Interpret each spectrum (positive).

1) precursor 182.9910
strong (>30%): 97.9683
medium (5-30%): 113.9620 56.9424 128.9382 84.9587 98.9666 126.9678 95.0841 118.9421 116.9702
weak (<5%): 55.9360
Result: Likely inorganic or metal-containing ion. Observed at 1.9 min.

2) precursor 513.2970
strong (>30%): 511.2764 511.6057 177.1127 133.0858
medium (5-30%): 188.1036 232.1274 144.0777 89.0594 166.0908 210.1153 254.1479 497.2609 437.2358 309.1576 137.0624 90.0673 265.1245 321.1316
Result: Ion formula probably C29H46KO5+. Another ion of the same compound would help confirm this. Observed at 4.3 min.

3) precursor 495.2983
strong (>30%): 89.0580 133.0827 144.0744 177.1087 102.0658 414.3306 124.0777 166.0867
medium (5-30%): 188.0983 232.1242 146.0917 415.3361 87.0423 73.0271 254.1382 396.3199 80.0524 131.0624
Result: Ion formula probably C27H44NO5S+. What was isolated is the M+1 isotope of that ion. Observed at 4.5 min.

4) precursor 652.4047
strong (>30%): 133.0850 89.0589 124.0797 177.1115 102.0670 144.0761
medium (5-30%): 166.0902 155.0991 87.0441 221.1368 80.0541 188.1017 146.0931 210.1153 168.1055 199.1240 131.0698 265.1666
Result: Ion formula probably C35H58NO10+. This spectrum alone may not be enough to confirm it. Observed at 5.0 min.
Peaks: 87.0441 C4H7O2+; 131.0698 C6H11O3+

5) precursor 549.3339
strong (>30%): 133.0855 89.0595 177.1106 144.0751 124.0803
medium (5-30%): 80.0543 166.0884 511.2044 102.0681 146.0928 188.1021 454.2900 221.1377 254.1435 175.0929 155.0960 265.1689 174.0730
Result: Ion C28H50N2NaO5S+, likely [M+Na]+ of C28H50N2O5S; structure open. Another ion of the same compound would help confirm this. Observed at 5.0 min.
Peaks: 174.0730 C5H13NNaO4+; 254.1435 C10H24NO4S+

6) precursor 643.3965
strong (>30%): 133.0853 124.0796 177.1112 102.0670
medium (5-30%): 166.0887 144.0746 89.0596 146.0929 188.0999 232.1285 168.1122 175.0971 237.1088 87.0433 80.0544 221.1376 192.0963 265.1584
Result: Ion formula probably C30H59O14+. Observed at 5.1 min.
Candidates, with the chance of each: HO-PEG15-OH, OCCOCCOCCOCCOCCOCCOCCOCCOCCOCCOCCOCCOCCOCCOCCO as [M+H-2H2O]+: 0.30; CCCCOCCOCCOCCOCCOCCOCCOCCOCCOCCOCCOC(=O)CCCCC(=O)O as [M+H]+: 0.07; CCOC(=O)CCOCCOCCOCCOCCOCCOCCOCCOCCOCCOCCC(=O)OC(C)(C)C as [M+H]+: 0.05; CCOC(=O)CCOCCOCCOCCOCCOCCOCCOCCOCCOCCOCCOC1CCCCO1 as [M+H]+: 0.03; not listed: 0.55
Peaks: 87.0433 C4H7O2+; 89.0596 C4H9O2+; 133.0853 C6H13O3+; 175.0971 C8H15O4+; 265.1584 C19H21O+

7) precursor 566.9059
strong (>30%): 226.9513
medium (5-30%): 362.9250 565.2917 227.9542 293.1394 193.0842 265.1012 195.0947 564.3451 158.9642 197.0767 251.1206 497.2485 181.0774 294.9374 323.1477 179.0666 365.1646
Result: Likely inorganic or metal-containing ion. A better scan would help confirm this. Observed at 10.6 min.

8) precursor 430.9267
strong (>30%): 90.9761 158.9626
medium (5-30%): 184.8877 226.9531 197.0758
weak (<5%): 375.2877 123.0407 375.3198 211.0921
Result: Likely inorganic or metal-containing ion. Observed at 10.7 min.

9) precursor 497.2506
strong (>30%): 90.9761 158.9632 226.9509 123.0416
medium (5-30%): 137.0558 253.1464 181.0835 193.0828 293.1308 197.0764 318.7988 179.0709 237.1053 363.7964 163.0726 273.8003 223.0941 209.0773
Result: Reads as magnesium adduct ion (MgC18H39N3O11+). Observed at 11.2 min.

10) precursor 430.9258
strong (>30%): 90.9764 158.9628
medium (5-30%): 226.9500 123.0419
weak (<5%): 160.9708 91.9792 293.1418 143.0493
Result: Likely inorganic or metal-containing ion. Observed at 11.8 min.

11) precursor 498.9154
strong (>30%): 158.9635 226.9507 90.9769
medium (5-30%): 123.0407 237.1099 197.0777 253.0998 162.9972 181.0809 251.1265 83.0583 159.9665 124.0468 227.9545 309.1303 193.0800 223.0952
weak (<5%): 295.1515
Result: Likely inorganic or metal-containing ion. Observed at 12.1 min.

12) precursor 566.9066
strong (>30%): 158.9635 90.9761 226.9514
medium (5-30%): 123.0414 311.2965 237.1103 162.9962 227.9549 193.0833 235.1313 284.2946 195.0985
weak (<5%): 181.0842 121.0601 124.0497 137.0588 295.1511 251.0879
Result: Likely inorganic or metal-containing ion. Observed at 12.4 min.

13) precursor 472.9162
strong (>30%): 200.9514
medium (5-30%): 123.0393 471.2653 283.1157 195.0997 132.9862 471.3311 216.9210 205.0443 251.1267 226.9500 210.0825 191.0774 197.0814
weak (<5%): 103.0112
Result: Likely inorganic or metal-containing ion. A better scan would help confirm this. Observed at 12.7 min.

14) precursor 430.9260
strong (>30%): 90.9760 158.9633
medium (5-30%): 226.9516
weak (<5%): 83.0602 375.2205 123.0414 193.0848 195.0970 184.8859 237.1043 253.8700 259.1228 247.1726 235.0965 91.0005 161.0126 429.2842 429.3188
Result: Likely inorganic or metal-containing ion. Observed at 12.8 min.

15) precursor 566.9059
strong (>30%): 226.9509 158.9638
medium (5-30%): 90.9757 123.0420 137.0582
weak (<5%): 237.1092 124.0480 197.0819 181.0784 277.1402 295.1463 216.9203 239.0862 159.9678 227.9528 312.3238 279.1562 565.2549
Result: Likely inorganic or metal-containing ion. Observed at 12.9 min.

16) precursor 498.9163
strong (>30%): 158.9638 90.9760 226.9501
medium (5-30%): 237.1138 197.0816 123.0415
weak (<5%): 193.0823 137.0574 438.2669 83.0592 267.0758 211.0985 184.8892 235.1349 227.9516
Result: Likely inorganic or metal-containing ion. Observed at 13.1 min.

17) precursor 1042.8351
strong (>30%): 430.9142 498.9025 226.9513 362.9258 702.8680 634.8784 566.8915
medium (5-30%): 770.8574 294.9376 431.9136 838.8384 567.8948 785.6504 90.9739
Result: Reads as salt cluster ion (C15H11O26F6Na14+). Observed at 13.2 min.

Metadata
Species: Homo sapiens
Instrument: maXis
Study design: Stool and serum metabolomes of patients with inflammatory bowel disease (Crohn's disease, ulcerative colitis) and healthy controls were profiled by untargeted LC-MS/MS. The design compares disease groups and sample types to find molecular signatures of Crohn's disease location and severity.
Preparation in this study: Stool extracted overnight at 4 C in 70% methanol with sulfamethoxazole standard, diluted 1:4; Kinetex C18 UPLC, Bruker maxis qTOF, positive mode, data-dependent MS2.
Clinical group: inflammatory bowel disease
Material: feces
Data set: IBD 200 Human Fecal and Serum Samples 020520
Keywords: human, fecal, IBD
Accession: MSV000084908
